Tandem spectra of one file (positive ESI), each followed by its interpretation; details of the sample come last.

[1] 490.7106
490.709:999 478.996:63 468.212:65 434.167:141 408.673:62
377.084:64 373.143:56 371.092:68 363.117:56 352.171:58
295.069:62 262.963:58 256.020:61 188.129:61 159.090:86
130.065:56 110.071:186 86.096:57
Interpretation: Small ions: 130.065 C9H8N+, 110.071 C5H8N3+. Often a marker: 130.065 (indole methylene), 110.071 (histidine immonium); isomers are possible. Retention 3.5 min.

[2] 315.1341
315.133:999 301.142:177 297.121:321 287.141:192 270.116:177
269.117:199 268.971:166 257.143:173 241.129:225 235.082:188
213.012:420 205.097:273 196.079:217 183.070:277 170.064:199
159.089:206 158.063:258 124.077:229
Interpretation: Best ion formula, uncertain: C17H19N2O4+. Retention 3.1 min.

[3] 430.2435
430.245:999(precursor) 406.958:39 381.868:42 374.241:41 374.153:42
311.192:39 299.020:41 291.120:47 255.168:41 242.132:52
217.122:56(C14H17O2+) 216.123:804(C10H18NO4+) 163.005:45 159.064:225(C7H11O4+) 140.070:43(C7H10NO2+)
123.118:192 113.975:43 102.092:66
Interpretation: Best ion formula, uncertain: C21H36NO8+. (p = 0.55). Retention 3.4 min.

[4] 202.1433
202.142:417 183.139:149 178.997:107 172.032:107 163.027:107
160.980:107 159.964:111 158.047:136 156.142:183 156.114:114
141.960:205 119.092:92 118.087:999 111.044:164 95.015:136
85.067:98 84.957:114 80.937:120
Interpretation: The ion is C10H20NO3+. This scan alone may not settle the call. Retention 3.4 min.

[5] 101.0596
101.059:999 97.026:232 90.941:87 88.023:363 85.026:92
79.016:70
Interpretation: Best ion formula, uncertain: C5H9O2+. This scan alone may not settle the call. Retention 3.2 min.

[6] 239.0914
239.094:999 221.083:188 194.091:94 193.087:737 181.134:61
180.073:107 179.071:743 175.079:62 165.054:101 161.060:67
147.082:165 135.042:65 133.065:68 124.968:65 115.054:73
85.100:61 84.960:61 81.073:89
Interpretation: Mass differences fit CH2O2 to 193.087, C2H4O2 to 179.071. Small ions: 115.054 C9H7+. Retention 3.3 min.

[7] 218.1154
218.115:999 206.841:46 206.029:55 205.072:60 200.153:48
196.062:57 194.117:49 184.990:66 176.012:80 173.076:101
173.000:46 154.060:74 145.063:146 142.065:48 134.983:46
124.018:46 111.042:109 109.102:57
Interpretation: Best ion formula, uncertain: C11H17NNaO2+. Retention 3.1 min.

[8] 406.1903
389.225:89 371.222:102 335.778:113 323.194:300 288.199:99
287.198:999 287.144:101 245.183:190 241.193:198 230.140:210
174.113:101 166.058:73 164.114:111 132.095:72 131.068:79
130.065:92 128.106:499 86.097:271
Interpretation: Small ions: 130.065 C9H8N+, 86.097 C5H12N+. Often a marker: 86.097 (leucine or isoleucine immonium); isomers are possible. Retention 3.5 min.

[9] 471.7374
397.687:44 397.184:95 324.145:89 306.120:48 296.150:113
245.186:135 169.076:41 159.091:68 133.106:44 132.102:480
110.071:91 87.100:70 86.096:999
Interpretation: Small ions: 132.102 C6H14NO2+, 110.071 C5H8N3+, 86.096 C5H12N+. Often a marker: 86.096 (leucine or isoleucine immonium); isomers are possible. Retention 3.5 min.

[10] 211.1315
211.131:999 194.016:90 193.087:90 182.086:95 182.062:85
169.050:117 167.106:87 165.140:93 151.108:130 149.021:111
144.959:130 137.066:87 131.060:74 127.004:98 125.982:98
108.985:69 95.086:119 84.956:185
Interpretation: Small ions: 95.086 C7H11+. Retention 3.1 min.

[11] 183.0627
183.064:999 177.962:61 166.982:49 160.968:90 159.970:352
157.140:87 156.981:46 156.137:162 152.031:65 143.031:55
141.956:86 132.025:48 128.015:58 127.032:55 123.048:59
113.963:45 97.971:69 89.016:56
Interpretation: Likely inorganic or metal-containing ion. This scan alone may not settle the call. (p = 0.78). Retention 3.2 min.

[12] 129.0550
129.056:241 102.059:103 101.060:999(C5H9O2+ loss of CO) 101.039:67 97.006:52
89.940:95 88.953:65 86.061:63 83.081:78 83.022:58
77.038:41
Interpretation: The ion is C6H9O3+. This scan alone may not settle the call. (p = 0.98). Retention 3.1 min.
Ranked candidates for C6H10O4 [M+H-H2O]+: Monomethyl glutaric acid, COC(=O)CCCC(=O)O 0.28 | adipic acid, O=C(O)CCCCC(=O)O 0.08 | 2-Methylglutaric acid, CC(CCC(=O)O)C(=O)O 0.03 | none of these 0.61

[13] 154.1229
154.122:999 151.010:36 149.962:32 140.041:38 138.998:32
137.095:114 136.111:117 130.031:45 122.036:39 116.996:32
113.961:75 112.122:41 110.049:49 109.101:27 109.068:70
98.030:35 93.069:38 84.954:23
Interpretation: The ion is C9H16NO+. This scan alone may not settle the call. Retention 3.2 min.

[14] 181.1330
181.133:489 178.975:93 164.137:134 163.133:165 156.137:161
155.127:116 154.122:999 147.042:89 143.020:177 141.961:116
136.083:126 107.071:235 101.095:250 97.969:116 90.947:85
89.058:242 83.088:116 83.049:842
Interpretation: Ion C10H17N2O+, likely [M+H]+ of C10H16N2O; structure open. Retention 3.4 min.

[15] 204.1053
204.106:999(precursor) 191.061:54 188.078:68 187.078:243(C9H15O2S+ loss of NH3) 172.080:45(C8H14NOS+ loss of CH4O)
158.099:80(C8H16NS+ loss of CH2O2) 146.038:38 144.080:91 143.991:45 141.071:66
128.050:50 127.082:42 116.053:37(C5H10NS+ loss of C4H8O2) 115.061:45 100.112:254(C6H14N+ loss of C3H4O2S)
91.980:41(CH2NO2S+ loss of C8H16) 81.070:199(C6H9+ loss of C3H9NO2S) 76.019:70
Interpretation: Ion C9H18NO2S+, likely [M+H]+ of C9H17NO2S; structure open. (p = 0.81). Retention 3.2 min.

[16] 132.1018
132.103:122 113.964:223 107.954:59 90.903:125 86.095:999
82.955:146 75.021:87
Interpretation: The ion is C6H14NO2+. This scan alone may not settle the call. Retention 3.3 min.

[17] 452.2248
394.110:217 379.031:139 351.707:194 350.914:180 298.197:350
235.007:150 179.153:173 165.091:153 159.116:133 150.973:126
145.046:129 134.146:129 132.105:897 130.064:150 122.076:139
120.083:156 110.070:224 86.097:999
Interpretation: Small ions: 165.091 C10H13O2+, 159.116 C12H15+, 130.064 C9H8N+. Retention 3.4 min.

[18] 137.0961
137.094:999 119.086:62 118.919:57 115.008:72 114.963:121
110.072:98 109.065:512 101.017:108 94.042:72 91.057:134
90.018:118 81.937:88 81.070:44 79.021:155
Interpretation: Mass differences fit H2O to 119.086, C2H4 to 109.065. Small ions: 119.086 C9H11+, 81.070 C6H9+. Retention 3.2 min.

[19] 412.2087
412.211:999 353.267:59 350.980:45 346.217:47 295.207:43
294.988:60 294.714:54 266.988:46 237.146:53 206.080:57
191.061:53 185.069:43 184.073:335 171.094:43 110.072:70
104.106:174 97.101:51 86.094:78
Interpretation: Best ion formula, uncertain: C17H35NO8P+. This scan alone may not settle the call. Retention 3.0 min.

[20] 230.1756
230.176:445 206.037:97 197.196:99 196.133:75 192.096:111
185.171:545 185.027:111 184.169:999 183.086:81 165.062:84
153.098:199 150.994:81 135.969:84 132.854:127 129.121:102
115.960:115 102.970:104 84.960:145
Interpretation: Best ion formula, uncertain: C12H24NO3+. Much of the strong signal is not assigned to this ion. Retention 3.0 min.

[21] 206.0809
206.080:778(precursor) 188.074:405 179.056:121 170.048:100 165.111:95
160.075:465(C10H10NO+ loss of CH2O2) 147.116:142 146.061:142 145.122:100 144.045:116(C9H6NO+ loss of C2H6O2)
142.068:158 132.081:192(C9H10N+ loss of C2H2O3) 131.048:87 130.066:999(C9H8N+ loss of C2H4O3) 118.067:200
109.077:87 90.106:95 81.063:97
Interpretation: Ion C11H12NO3+, likely [M+H]+ of C11H11NO3; structure open. (p = 0.82). Retention 3.1 min.
Ranked candidates for C11H11NO3 [M+H]+: Indolelactic acid, O=C(O)C(O)Cc1c[nH]c2ccccc12 0.36 | none of these 0.64

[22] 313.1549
313.156:198(precursor) 166.085:81 158.057:40 121.083:76 120.081:999(C8H10N+ loss of C10H11NO3)
103.056:41
Interpretation: Tentatively Phe-Phe, NC(Cc1ccccc1)C(=O)NC(Cc1ccccc1)C(=O)O or a related isomer (C18H20N2O3, [M+H]+). This scan alone may not settle the call. (p = 0.52). Retention 3.1 min.
Ranked candidates for C18H20N2O3 [M+H]+: Phe-Phe, NC(Cc1ccccc1)C(=O)NC(Cc1ccccc1)C(=O)O 0.52 | none of these 0.48

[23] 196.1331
196.133:543(precursor) 178.120:85 155.126:113 154.122:999(C9H16NO+ loss of C2H2O) 137.095:447(C9H13O+ loss of C2H5NO)
136.115:83 109.102:61(C8H13+ loss of C3H5NO2) 109.064:224(C7H9O+ loss of C4H9NO)
Interpretation: The ion is C11H18NO2+. This scan alone may not settle the call. (p = 0.97). Retention 3.2 min.

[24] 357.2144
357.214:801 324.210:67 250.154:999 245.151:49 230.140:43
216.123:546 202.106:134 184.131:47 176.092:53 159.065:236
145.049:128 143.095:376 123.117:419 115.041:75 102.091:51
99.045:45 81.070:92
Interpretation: Small ions: 123.117 C9H15+, 102.091 C5H12NO+, 81.070 C6H9+. Retention 3.5 min.

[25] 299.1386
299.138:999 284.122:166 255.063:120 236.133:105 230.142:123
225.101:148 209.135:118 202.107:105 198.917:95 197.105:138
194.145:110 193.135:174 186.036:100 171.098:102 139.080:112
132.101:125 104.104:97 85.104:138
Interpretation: Best ion formula, uncertain: C17H19N2O3+. This scan alone may not settle the call. Retention 3.4 min.

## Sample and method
Sample origin: Homo sapiens
Acquired on: maXis 4G
Preparation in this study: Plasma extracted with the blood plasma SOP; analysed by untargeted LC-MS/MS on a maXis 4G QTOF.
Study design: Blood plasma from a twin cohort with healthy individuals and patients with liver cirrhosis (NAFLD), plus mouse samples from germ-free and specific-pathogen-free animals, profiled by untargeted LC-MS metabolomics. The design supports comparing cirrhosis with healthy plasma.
Clinical group: healthy
Material: blood plasma
Dataset: Nobel twin study blood plasma
Accession: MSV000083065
